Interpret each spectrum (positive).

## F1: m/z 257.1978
81.0704 15 C6H9+
84.0813 3
95.0496 2
95.0859 6 C7H11+
98.0967 2
99.0444 3
102.0917 19 C5H12NO+
111.0807 8 C7H11O+
123.1170 30 C9H15+
124.1202 3
137.1324 23 C10H17+
138.1358 3
145.0494 2
180.1380 5 C11H18NO+ (CH7N3O lost)
193.1384 9
197.1647 63 C11H21N2O+ (CH4N2O lost)
198.1682 10
202.1072 7
240.1704 100 C12H22N3O2+ (NH3 lost)
241.1736 18
ID: Ion formula probably C12H25N4O2+. Observed at 138 s.

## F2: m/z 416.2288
81.0704 7 C6H9+
84.0812 6 C5H10N+
87.0446 18 C4H7O2+
89.0602 94 C4H9O2+
102.0916 6 C5H12NO+
103.0393 100 C4H7O3+
103.0756 11 C5H11O2+
115.0392 6 C5H7O3+
123.1170 25 C9H15+
131.0703 7 C6H11O3+
133.0859 65
145.0495 18 C6H9O4+
147.0651 11 C6H11O4+
159.0651 7 C7H11O4+
167.0702 11 C9H11O3+
177.1120 19 C8H17O4+
202.1072 87 C9H16NO4+
203.1104 9
216.1229 26 C10H18NO4+
371.2273 7
399.2222 10
416.2272 48 precursor
ID: Likely formula C20H33NO8 ([M+H]+, ion C20H34NO8+). A better scan would help confirm this. Observed at 138 s.

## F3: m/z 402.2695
87.0445 4
89.0602 77 C4H9O2+
90.0634 4
103.0757 100 C5H11O2+ from *CCOCCOC
104.0790 6
133.0859 53
134.0893 4
147.1015 36 C7H15O3+ from *CCOCCOCCOC
148.1047 3
177.1120 15 C8H17O4+
191.1275 2
221.1383 3
341.2160 2
385.2426 25 C17H37O9+ (NH3 lost)
386.2464 6
402.2682 3 precursor
ID: [M+NH4]+ of C17H36O9, probably COCCOCCOCCOCCOCCOCCOCCOCCO. Class: Organooxygen compounds. Observed at 140 s.
Structure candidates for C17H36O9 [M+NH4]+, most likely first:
- COCCOCCOCCOCCOCCOCCOCCOCCO: 77%
- something else: 23%

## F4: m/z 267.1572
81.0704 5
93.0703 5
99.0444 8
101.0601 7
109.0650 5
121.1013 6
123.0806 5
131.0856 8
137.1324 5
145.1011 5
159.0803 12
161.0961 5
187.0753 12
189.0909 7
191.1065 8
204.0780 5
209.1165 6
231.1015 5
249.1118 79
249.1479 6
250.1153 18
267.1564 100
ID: Ion formula probably C13H24NaO4+. A better scan would help confirm this. Observed at 144 s.

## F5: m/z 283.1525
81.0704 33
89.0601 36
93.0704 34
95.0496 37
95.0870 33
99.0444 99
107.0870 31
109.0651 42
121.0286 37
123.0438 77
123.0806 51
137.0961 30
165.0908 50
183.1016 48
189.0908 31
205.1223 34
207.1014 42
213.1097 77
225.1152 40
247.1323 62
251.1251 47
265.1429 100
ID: Losses from the precursor: H2O to 265.1429, 2 H2O to 247.1323, C6H10O4 to 137.0961. Formula candidates: C15H23O5+ (76% of fragment height). Top candidate: [M+H]+ of C15H22O5. Assuming C15H23O5+: peaks explained: 265.1429 C15H21O4+, 247.1323 C15H19O3+, 207.1014 C12H15O3+, 205.1223 C13H17O2+, 189.0908 C12H13O2+, 183.1016 C10H15O3+, 165.0908 C10H13O2+, 137.0961 C9H13O+, 123.0806 C8H11O+, 123.0438 C7H7O2+, 121.0286 C7H5O2+, 109.0651 C7H9O+, 99.0444 C5H7O2+, 95.0496 C6H7O+, 93.0704 C7H9+, 89.0601 C4H9O2+, 81.0704 C6H9+. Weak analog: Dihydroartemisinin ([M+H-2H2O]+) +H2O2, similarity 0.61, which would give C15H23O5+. Observed at 147 s.

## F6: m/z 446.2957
87.0446 5 C4H7O2+
89.0602 88 C4H9O2+
90.0634 5
103.0757 100 C5H11O2+ from *CCOCCOC
104.0790 6
117.0913 3
131.0701 2
133.0860 59
134.0892 5
147.1015 40 C7H15O3+ from *CCOCCOCCOC
148.1049 4
177.1120 20 C8H17O4+
191.1277 2
221.1378 3
429.2690 19 C19H41O10+ (NH3 lost)
430.2719 5
446.2960 3 precursor
ID: [M+NH4]+ of C19H40O10, probably nonaethylene glycol monomethyl ether, COCCOCCOCCOCCOCCOCCOCCOCCOCCO. Class: Organooxygen compounds. Observed at 147 s.
Structure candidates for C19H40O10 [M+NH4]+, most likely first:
- nonaethylene glycol monomethyl ether, COCCOCCOCCOCCOCCOCCOCCOCCOCCO: 73%
- something else: 27%

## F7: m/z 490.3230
87.0446 11 C4H7O2+
89.0602 100 C4H9O2+
90.0636 6
103.0394 2
103.0759 4 C5H11O2+ from *CCOCCOC
123.1170 4 C9H15+
131.0704 5 C6H11O3+
133.0860 74
134.0893 6
147.1016 4
175.0963 2
177.1121 20 C8H17O4+
178.1157 3
191.1271 2
216.1231 6 C10H18NO4+
221.1387 3
239.1492 3
244.1178 3
258.1334 5 C12H20NO5+
276.1440 5
283.1749 3
473.2960 7 C21H45O11+ (NH3 lost)
ID: [M+NH4]+ of C21H44O11, probably COCCOCCOCCOCCOCCOCCOCCOCCOCCOCCO. Observed at 147 s.
Structure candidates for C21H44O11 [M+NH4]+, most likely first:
- COCCOCCOCCOCCOCCOCCOCCOCCOCCOCCO: 71%
- something else: 29%

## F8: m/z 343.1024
81.0341 5 C5H5O+
81.0704 2
85.0289 4
89.0602 4 C4H9O2+
95.0497 3
97.0289 3
99.0445 3
109.0288 4
109.0651 2
123.0442 4
123.1170 4 C9H15+
130.1227 13
133.0861 3
140.0468 6
155.0702 5 C8H11O3+
171.0648 3
181.0494 100 C9H9O4+
182.0529 12
193.0495 3
199.0599 4
211.0753 3
325.0913 6 C15H17O8+ (H2O lost)
ID: Tentatively COc1cc(C(=O)OCC2OC(O)C(O)C(O)C2O)cc(OC)c1O or a related isomer (C15H20O10, [M+H-H2O]+). Observed at 148 s.
Structure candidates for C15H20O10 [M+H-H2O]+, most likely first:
- COc1cc(C(=O)OCC2OC(O)C(O)C(O)C2O)cc(OC)c1O: 59%
- Benzoic acid + 1O, 2MeO, O-Hex, COc1cc(C(=O)OC2OC(CO)C(O)C(O)C2O)cc(OC)c1O: 4%
- something else: 37%

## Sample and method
Source given for the study: environmental samples
Mass spectrometer: Q Exactive
Study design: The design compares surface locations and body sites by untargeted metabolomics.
Preparation in this study: Swab extracts analysed by LC-MS/MS on a Q Exactive.
Material: car surface swab
Area: passenger
Title: MS Human habitat Group 3
MassIVE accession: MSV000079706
